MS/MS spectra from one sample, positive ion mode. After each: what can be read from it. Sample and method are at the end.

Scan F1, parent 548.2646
548.2637 100 = precursor, 488.2425 18 = C30H34NO5+ (C2H4O2 lost), 237.1273 29 = C17H17O+, 221.1322 30 = C17H17+, 219.1168 61 = C17H15+, 210.1124 40 = C11H16NO3+, 209.1325 23 = C16H17+, 204.0934 44 = C16H12+•, 194.1090 18 = C15H14+•, 179.0853 23 = C14H11+, 169.1012 18 = C13H13+, 134.0965 76 = C9H12N+, 119.0493 20 = C8H7O+, 91.0548 55 = C7H7+
Call: C32H38NO7+; most likely C32H37NO7 as [M+H]+. No structure assigned. CE 27.5.

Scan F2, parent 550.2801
550.2798 77 = precursor, 490.2595 16 = C30H36NO5+ (C2H4O2 lost), 237.1272 21 = C17H17O+, 222.1038 9, 209.1324 59 = C16H17+, 194.1194 69, 181.1011 17 = C14H13+, 180.0931 17 = C14H12+•, 179.0853 26 = C14H11+, 167.0855 22 = C13H11+, 165.0698 13 = C13H9+, 149.0596 21 = C9H9O2+, 134.0965 59 = C9H12N+, 107.0495 100 = C7H7O+
Call: Tentative composition C32H40NO7+. CE 27.5.

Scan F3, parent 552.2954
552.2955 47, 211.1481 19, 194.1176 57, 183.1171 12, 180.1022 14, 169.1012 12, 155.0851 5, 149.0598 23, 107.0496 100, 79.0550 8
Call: Tentative formulas, best first: C32H42NO7+ (87% of fragment height). Assuming C32H42NO7+: fragments: 211.1481 C16H19+, 194.1176 C11H16NO2+, 183.1171 C14H15+, 180.1022 C10H14NO2+, 169.1012 C13H13+, 155.0851 C12H11+, 149.0598 C9H9O2+, 107.0496 C7H7O+, 79.0550 C6H7+. CE 27.5.

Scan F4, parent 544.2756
503.2967 37, 433.1850 19 = C23H29O8+, 331.1541 85, 313.1433 39, 293.1529 24 = C20H21O2+, 253.1221 89 = C17H17O2+, 235.1114 100 = C17H15O+, 225.1272 19 = C16H17O+, 223.1115 47 = C16H15O+, 209.0961 32 = C15H13O+, 207.1168 83 = C16H15+, 192.0935 39 = C15H12+•, 181.1013 26 = C14H13+, 105.0701 25 = C8H9+
Call: Tentative composition C26H42NO11+. CE 27.5.

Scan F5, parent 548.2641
548.2640 100 = precursor, 252.1224 19 = C13H18NO4+, 237.1276 26 = C17H17O+, 219.1168 40 = C17H15+, 209.1325 24 = C16H17+, 204.0933 35 = C16H12+•, 194.1091 24 = C15H14+•, 193.1010 17 = C15H13+, 179.0853 25 = C14H11+, 155.0854 23 = C12H11+, 147.0440 50 = C9H7O2+, 134.0965 62 = C9H12N+, 119.0493 34 = C8H7O+, 91.0548 23 = C7H7+
Call: C32H38NO7+; most likely C32H37NO7 as [M+H]+. No structure assigned. CE 27.5.

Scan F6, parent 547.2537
329.1742 100 = C20H25O4+, 311.1644 57 = C20H23O3+, 271.1316 40, 253.1222 84 = C17H17O2+, 225.1268 61 = C16H17O+, 207.1171 50 = C16H15+, 197.1325 52 = C15H17+, 195.1167 42 = C15H15+, 181.1009 42 = C14H13+, 145.1013 41 = C11H13+, 133.1013 45 = C10H13+, 133.0646 47 = C9H9O+, 105.0339 94 = C7H5O+, 93.0703 49 = C7H9+
Call: Tentatively CC(=O)OC12COC1CC(O)C1(C)C(O)C(O)C3=C(C)C(O)CC3(C(C)(C)O)C(OC(=O)c3ccccc3)C21 or a related isomer (C29H38O10, [M+H]+). Likely class: Prenol lipids. CE 27.5.
Chance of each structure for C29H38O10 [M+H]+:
  CC(=O)OC12COC1CC(O)C1(C)C(O)C(O)C3=C(C)C(O)CC3(C(C)(C)O)C(OC(=O)c3ccccc3)C21 (17%)
  none of these (83%)

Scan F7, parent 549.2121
549.2103 16 = precursor, 447.1808 8 = C27H27O6+, 325.1432 14 = C20H21O4+, 307.1334 5 = C20H19O3+, 279.1375 5 = C19H19O2+, 237.1278 5 = C17H17O+, 235.1118 5 = C17H15O+, 225.0913 6 = C15H13O2+, 223.1128 6 = C16H15O+, 207.1171 5 = C16H15+, 195.1172 5 = C15H15+, 109.0651 5 = C7H9O+, 105.0339 100 = C7H5O+, 95.0497 11 = C6H7O+
Call: Tentative composition C31H33O9+. CE 27.5.

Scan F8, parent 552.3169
385.2367 28 = C24H33O4+, 283.2055 15 = C20H27O+, 265.1949 76 = C20H25+, 223.1482 18 = C17H19+, 209.1323 24 = C16H17+, 163.1120 16 = C11H15O+, 157.1009 13 = C12H13+, 145.1012 56 = C11H13+, 133.1013 100 = C10H13+, 119.0857 44 = C9H11+, 107.0859 17 = C8H11+, 105.0701 15 = C8H9+, 95.0860 14 = C7H11+, 93.0704 25 = C7H9+
Call: Tentative composition C29H46NO9+. CE 27.5.

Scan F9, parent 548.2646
548.2639 100 = precursor, 237.1272 32 = C17H17O+, 221.1326 25 = C17H17+, 219.1167 51 = C17H15+, 210.1124 47 = C11H16NO3+, 209.1324 34 = C16H17+, 204.0935 37 = C16H12+•, 194.1090 21 = C15H14+•, 193.1011 19 = C15H13+, 179.0854 25 = C14H11+, 147.0440 25 = C9H7O2+, 134.0965 80 = C9H12N+, 119.0494 27 = C8H7O+, 91.0548 55 = C7H7+
Call: C32H38NO7+; most likely C32H37NO7 as [M+H]+. No structure assigned. CE 27.5.

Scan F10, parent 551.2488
551.2480 78 = precursor, 389.1953 54 = C22H29O6+, 371.1844 43, 329.1757 51 = C20H25O4+, 311.1629 100, 293.1533 58 = C20H21O2+, 287.1626 74, 197.1319 44 = C15H17+, 183.1163 40 = C14H15+, 181.1009 43 = C14H13+, 157.1012 43 = C12H13+, 145.1012 42 = C11H13+, 131.0856 41 = C10H11+, 105.0704 50 = C8H9+
Call: C28H39O11+; most likely C28H38O11 as [M+H]+. No structure assigned. CE 27.5.

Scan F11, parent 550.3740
550.3752 58 = precursor, 445.2941 32 = C27H41O5+, 343.2276 44 = C22H31O3+, 283.2055 66 = C20H27O+, 163.1114 37 = C11H15O+, 161.0964 73 = C11H13O+, 145.1015 47 = C11H13+, 135.0803 69 = C9H11O+, 133.1012 100 = C10H13+, 121.1014 28 = C9H13+, 119.0858 59 = C9H11+, 109.1016 66 = C8H13+, 107.0857 30 = C8H11+, 93.0704 45 = C7H9+
Call: Tentative composition C31H52NO7+. CE 27.5.

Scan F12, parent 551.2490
371.1855 43 = C22H27O5+, 313.1424 43, 311.1628 100, 293.1535 80 = C20H21O2+, 253.1219 54 = C17H17O2+, 227.1071 50 = C15H15O2+, 225.1267 64 = C16H17O+, 223.1123 44 = C16H15O+, 211.1117 63 = C15H15O+, 207.1176 44 = C16H15+, 199.1118 68 = C14H15O+, 195.1160 47 = C15H15+, 181.1013 46 = C14H13+, 105.0703 55 = C8H9+
Call: C28H39O11+; most likely C28H38O11 as [M+H]+. No structure assigned. CE 27.5.

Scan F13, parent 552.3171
299.2009 30 = C20H27O2+, 281.1900 100 = C20H25O+, 266.1669 15 = C19H22O+•, 253.1950 27 = C19H25+, 225.1271 19 = C16H17O+, 211.1486 17 = C16H19+, 197.1330 16 = C15H17+, 183.1169 18 = C14H15+, 169.1013 17 = C13H13+, 157.1014 17 = C12H13+, 155.0855 18 = C12H11+, 149.0963 21 = C10H13O+, 145.1012 33 = C11H13+, 105.0701 22 = C8H9+
Call: Tentative composition C29H46NO9+. CE 27.5.

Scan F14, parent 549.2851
281.1898 58 = C20H25O+, 263.1791 29 = C20H23+, 223.1479 90 = C17H19+, 195.1168 40 = C15H15+, 181.1011 45 = C14H13+, 169.1008 28 = C13H13+, 157.1013 36 = C12H13+, 145.1011 37 = C11H13+, 143.0857 56 = C11H11+, 133.1013 27 = C10H13+, 131.0492 100 = C9H7O+, 119.0858 42 = C9H11+, 105.0704 39 = C8H9+, 93.0704 47 = C7H9+
Call: C33H41O7+; most likely C33H40O7 as [M+H]+. No structure assigned. Likely class: Prenol lipids. CE 27.5.

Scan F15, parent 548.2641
548.2643 100 = precursor, 252.1230 32 = C13H18NO4+, 237.1272 28 = C17H17O+, 222.1039 18 = C16H14O+•, 219.1167 35 = C17H15+, 209.1324 31 = C16H17+, 204.0935 26 = C16H12+•, 194.1090 31 = C15H14+•, 193.1013 18 = C15H13+, 179.0855 30 = C14H11+, 155.0855 32 = C12H11+, 147.0441 70 = C9H7O2+, 134.0965 67 = C9H12N+, 119.0494 42 = C8H7O+
Call: C32H38NO7+; most likely C32H37NO7 as [M+H]+. No structure assigned. CE 27.5.

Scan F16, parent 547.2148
547.2150 100 = precursor, 365.1207 1 = C16H22NaO8+, 257.1378 2 = C13H21O5+, 257.0810 1 = C15H13O4+, 204.0761 6 = C10H13NaO3+•, 185.0570 1 = C10H10NaO2+, 185.0415 5 = C6H10NaO5+, 179.1714 1, 157.0468 1 = C5H10NaO4+, 137.0597 2 = C8H9O2+, 133.0649 1 = C9H9O+, 113.0213 1 = C3H6NaO3+, 105.0703 1 = C8H9+, 96.0186 1
Call: Tentative composition C26H36NaO11+. CE 27.5.

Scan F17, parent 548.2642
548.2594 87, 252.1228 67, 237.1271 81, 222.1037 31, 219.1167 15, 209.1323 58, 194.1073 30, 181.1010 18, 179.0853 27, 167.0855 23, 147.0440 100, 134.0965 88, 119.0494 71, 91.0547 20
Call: Tentative formulas, best first: C32H38NO7+ (89% of fragment height). Assuming C32H38NO7+: main product ions: 252.1228 C13H18NO4+, 237.1271 C17H17O+, 219.1167 C17H15+, 209.1323 C16H17+, 181.1010 C14H13+, 179.0853 C14H11+, 167.0855 C13H11+, 147.0440 C9H7O2+, 134.0965 C9H12N+, 119.0494 C8H7O+, 91.0547 C7H7+. CE 27.5.

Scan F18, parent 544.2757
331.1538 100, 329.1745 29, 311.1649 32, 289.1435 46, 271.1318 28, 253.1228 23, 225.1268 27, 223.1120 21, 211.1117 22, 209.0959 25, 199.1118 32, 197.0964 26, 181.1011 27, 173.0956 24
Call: No annotation. CE 27.5.

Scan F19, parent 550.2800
550.2787 63 = precursor, 490.2510 20, 237.1271 19 = C17H17O+, 209.1325 51 = C16H17+, 194.1196 55, 193.1014 11 = C15H13+, 181.1012 22 = C14H13+, 180.0932 16 = C14H12+•, 179.0852 20 = C14H11+, 167.0858 18 = C13H11+, 165.0697 11 = C13H9+, 149.0599 16 = C9H9O2+, 134.0964 41 = C9H12N+, 107.0495 100 = C7H7O+
Call: Tentative composition C32H40NO7+. CE 27.5.

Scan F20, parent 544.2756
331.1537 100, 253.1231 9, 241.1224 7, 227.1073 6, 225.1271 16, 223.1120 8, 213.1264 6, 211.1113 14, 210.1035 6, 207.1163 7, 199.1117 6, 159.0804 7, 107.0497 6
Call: C26H42NO11+; most likely C26H38O11 as [M+NH4]+. No structure assigned. Much of the strong signal is not assigned to this ion. CE 27.5.

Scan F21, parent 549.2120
549.2126 19 = precursor, 447.1805 10 = C27H27O6+, 325.1432 17 = C20H21O4+, 307.1335 6 = C20H19O3+, 279.1375 5 = C19H19O2+, 241.1223 4 = C16H17O2+, 225.0911 5 = C15H13O2+, 223.1120 5 = C16H15O+, 193.1016 5 = C15H13+, 181.1007 4 = C14H13+, 123.0443 5 = C7H7O2+, 109.0654 5 = C7H9O+, 105.0340 100 = C7H5O+, 95.0498 10 = C6H7O+
Call: Tentative composition C31H33O9+. CE 27.5.

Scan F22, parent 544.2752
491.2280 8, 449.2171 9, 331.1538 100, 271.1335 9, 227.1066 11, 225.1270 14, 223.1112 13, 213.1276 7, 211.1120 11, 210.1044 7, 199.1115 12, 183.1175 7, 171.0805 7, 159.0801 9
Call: C26H42NO11+; most likely C26H38O11 as [M+NH4]+. No structure assigned. Much of the strong signal is not assigned to this ion. CE 27.5.

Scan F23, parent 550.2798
550.2790 80 = precursor, 490.2557 15, 255.1379 7 = C17H19O2+, 237.1272 29 = C17H17O+, 222.1038 8, 219.1167 8 = C17H15+, 209.1318 18 = C16H17+, 194.1183 54 = C11H16NO2+, 184.0735 11 = C9H12O4+•, 179.0851 8 = C14H11+, 149.0594 17 = C9H9O2+, 134.0965 14 = C9H12N+, 107.0495 100 = C7H7O+, 79.0548 7 = C6H7+
Call: Tentative composition C32H40NO7+. CE 27.5.

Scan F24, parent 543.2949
273.0753 13 = C15H13O5+, 255.0651 100 = C15H11O4+, 227.0705 7 = C14H11O3+, 213.0547 14 = C13H9O3+, 185.0599 11 = C12H9O2+, 179.0340 18 = C9H7O4+, 147.0440 23 = C9H7O2+, 123.0443 13 = C7H7O2+, 119.0494 13 = C8H7O+, 109.1016 7 = C8H13+, 107.0496 7 = C7H7O+, 95.0860 7 = C7H11+, 81.0706 11 = C6H9+, 69.0707 10 = C5H9+
Call: Tentative composition C31H43O8+. CE 27.5.
Chance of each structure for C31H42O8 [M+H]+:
  CCCCCCCC(=O)Oc1cc(OC(=O)CCCCCCC)c2c(c1)OC(c1ccc(O)c(O)c1)C(O)C2 (14%)
  CCCCCCCC(=O)Oc1cc(O)c2c(c1)OC(c1ccc(O)c(O)c1)C(OC(=O)CCCCCCC)C2 (7%)
  CCCC(CCC)C(=O)Oc1cc(OC(=O)C(CCC)CCC)c2c(c1)OC(c1ccc(O)c(O)c1)C(O)C2 (3%)
  none of these (76%)

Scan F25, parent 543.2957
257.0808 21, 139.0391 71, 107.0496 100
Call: Tentative formulas, best first: C31H43O8+ (92% of fragment height). Assuming C31H43O8+: peaks explained: 257.0808 C15H13O4+, 139.0391 C7H7O3+, 107.0496 C7H7O+. CE 27.5.

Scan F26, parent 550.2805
550.2793 66 = precursor, 490.2581 12 = C30H36NO5+ (C2H4O2 lost), 357.1693 7 = C21H25O5+, 237.1275 23 = C17H17O+, 222.1038 10 = C16H14O+•, 209.1323 17 = C16H17+, 194.1183 63 = C11H16NO2+, 181.1016 6 = C14H13+, 167.0852 7 = C13H11+, 149.0597 17 = C9H9O2+, 134.0967 12 = C9H12N+, 107.0495 100 = C7H7O+, 79.0550 9 = C6H7+, 69.0343 6 = C4H5O+
Call: Tentative composition C32H40NO7+. CE 27.5.

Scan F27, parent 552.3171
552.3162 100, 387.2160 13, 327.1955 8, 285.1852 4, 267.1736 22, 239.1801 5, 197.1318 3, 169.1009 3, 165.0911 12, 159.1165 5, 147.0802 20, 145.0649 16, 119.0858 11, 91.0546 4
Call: Fragments with one fitting formula: 169.1009 C13H13+, 165.0911 C10H13O2+, 159.1165 C12H15+, 147.0802 C10H11O+, 119.0858 C9H11+, 91.0546 C7H7+. CE 27.5.

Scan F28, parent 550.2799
550.2798 76 = precursor, 490.2592 14 = C30H36NO5+ (C2H4O2 lost), 255.1377 7 = C17H19O2+, 237.1278 27 = C17H17O+, 222.1037 13 = C16H14O+•, 219.1178 10 = C17H15+, 209.1323 16 = C16H17+, 194.1183 57 = C11H16NO2+, 167.0857 7 = C13H11+, 149.0597 17 = C9H9O2+, 134.0966 12 = C9H12N+, 107.0496 100 = C7H7O+, 79.0549 9 = C6H7+, 69.0342 7 = C4H5O+
Call: Tentative composition C32H40NO7+. CE 27.5.

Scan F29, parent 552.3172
475.2693 33 = C27H39O7+ (C2H7NO2 lost), 457.2572 13, 433.2594 13 = C25H37O6+, 315.1954 51 = C20H27O3+, 297.1844 24 = C20H25O2+, 257.1536 15 = C17H21O2+, 161.0969 24 = C11H13O+, 149.0967 13 = C10H13O+, 137.0961 15 = C9H13O+, 135.0805 76 = C9H11O+, 121.1013 19 = C9H13+, 119.0858 29 = C9H11+, 83.0499 100 = C5H7O+, 55.0552 27 = C4H7+
Call: Tentative composition C29H46NO9+. CE 27.5.

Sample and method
Source given for the study: Taxus wallichiana var. chinensis
Acquired on: Q Exactive
Title: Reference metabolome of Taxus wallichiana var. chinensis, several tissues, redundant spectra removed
